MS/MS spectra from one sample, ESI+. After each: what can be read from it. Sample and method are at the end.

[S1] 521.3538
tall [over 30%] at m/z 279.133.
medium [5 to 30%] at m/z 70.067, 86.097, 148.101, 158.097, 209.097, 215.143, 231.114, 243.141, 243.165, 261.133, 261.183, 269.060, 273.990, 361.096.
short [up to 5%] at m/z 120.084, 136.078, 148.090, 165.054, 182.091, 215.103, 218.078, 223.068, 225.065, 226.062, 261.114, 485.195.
Best ion formula, uncertain: C24H49N4O8+. Another ion of the same compound would help confirm this. Elutes at 333 s.
Fragment ions: 86.097 = C5H12N+; 158.097 = C11H12N+; 209.097 = C15H13O+; 215.143 = C15H19O+; 231.114 = C13H15N2O2+; 261.183 = C12H25N2O4+; 279.133 = C14H19N2O4+

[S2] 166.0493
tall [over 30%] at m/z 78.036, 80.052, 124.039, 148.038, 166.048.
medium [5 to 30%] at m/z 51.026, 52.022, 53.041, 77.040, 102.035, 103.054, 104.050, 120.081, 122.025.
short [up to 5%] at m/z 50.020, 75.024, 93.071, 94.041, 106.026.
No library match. No confident formula. Precursor loses H2O to 148.038, C2H2O to 124.039, CH2O2 + H2O to 102.035. Low-mass fragments fit 104.050 C7H6N+, 102.035 C7H4N+. Elutes at 336 s.

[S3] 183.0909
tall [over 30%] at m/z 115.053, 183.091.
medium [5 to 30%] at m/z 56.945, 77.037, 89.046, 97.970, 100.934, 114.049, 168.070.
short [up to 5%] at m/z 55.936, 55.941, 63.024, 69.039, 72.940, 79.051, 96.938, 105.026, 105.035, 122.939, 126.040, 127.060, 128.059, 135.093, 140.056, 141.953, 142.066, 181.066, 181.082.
Composition C12H11N2+; not identified further. A better scan would help confirm this. Elutes at 336 s.

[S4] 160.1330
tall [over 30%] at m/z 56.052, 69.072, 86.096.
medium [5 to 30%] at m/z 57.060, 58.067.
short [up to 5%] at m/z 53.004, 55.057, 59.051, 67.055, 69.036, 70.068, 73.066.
Composition C8H18NO2+; not identified further. Some main peaks are unassigned, so the spectrum may be mixed. Elutes at 337 s.

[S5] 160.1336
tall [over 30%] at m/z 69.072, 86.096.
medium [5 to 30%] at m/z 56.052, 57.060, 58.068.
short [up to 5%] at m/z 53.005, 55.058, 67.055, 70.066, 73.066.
Composition C8H18NO2+; not identified further. Some main peaks are unassigned, so the spectrum may be mixed. Elutes at 338 s.

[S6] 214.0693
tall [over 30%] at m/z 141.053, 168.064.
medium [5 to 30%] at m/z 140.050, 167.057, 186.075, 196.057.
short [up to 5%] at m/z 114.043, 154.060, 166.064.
Composition C12H9N2O2+; not identified further. The selected precursor is its M+1 isotope peak. Elutes at 338 s.

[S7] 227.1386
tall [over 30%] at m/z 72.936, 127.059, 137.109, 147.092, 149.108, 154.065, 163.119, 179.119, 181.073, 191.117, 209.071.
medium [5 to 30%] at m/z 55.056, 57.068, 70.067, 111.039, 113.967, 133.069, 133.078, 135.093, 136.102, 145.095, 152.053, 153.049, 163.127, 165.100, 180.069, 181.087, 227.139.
Best ion formula, uncertain: C11H19N2O3+. Some main peaks are unassigned, so the spectrum may be mixed. Elutes at 338 s.

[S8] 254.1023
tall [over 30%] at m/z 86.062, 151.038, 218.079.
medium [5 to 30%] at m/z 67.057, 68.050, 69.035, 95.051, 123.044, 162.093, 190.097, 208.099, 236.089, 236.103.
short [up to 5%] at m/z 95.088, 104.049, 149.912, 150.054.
Composition C12H16NO5+; not identified further. A better scan would help confirm this. Elutes at 338 s.

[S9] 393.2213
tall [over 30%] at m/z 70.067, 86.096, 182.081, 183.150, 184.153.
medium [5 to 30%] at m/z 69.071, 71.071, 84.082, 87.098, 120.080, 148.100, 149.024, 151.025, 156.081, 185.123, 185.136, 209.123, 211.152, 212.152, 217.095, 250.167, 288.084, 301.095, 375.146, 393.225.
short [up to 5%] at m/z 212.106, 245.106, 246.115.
Tentatively Pro-Leu-Tyr, CC(C)CC(NC(=O)C1CCCN1)C(=O)NC(Cc1ccc(O)cc1)C(=O)O or a related isomer (C20H29N3O5, [M+H]+). The selected precursor is its M+1 isotope peak. Elutes at 338 s.

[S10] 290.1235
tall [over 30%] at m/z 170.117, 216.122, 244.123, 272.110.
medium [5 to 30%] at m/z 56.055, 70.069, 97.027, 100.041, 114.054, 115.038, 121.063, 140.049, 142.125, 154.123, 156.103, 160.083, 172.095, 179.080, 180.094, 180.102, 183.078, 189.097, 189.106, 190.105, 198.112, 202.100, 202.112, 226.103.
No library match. No confident formula. Low-mass fragments fit 100.041 C4H6NO2+. Elutes at 339 s.

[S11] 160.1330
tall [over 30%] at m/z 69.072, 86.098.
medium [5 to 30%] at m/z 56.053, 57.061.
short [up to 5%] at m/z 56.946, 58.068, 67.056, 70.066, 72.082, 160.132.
Best ion formula, uncertain: C8H18NO2+. The call may need more than this one scan. Some main peaks are unassigned, so the spectrum may be mixed. Elutes at 340 s.

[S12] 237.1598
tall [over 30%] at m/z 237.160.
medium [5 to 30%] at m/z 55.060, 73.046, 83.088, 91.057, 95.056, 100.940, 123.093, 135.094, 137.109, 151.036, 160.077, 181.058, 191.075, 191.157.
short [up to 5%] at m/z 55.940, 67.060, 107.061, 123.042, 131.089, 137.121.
Best ion formula, uncertain: C13H21N2O2+. Elutes at 341 s.

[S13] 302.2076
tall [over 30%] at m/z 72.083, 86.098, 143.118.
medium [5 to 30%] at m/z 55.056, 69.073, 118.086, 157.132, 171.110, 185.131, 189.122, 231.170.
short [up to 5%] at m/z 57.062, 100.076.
Best ion formula, uncertain: C14H28N3O4+. A better scan would help confirm this. Elutes at 341 s.

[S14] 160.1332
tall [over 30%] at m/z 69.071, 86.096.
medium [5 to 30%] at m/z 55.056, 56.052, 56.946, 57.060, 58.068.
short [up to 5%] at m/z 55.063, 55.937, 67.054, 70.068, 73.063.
Composition C8H18NO2+; not identified further. Elutes at 342 s.

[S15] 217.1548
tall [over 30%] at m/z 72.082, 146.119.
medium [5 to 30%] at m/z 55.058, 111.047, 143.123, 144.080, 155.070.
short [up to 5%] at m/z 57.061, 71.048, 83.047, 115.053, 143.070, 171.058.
Best ion formula, uncertain: C10H21N2O3+. Another ion of the same compound would help confirm this. Some main peaks are unassigned, so the spectrum may be mixed. Elutes at 342 s.

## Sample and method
Source given for the study: vinegar
Mass spectrometer: Agilent 5977B,  TripleTOF5600
Run details: material: commercial vinegar
Data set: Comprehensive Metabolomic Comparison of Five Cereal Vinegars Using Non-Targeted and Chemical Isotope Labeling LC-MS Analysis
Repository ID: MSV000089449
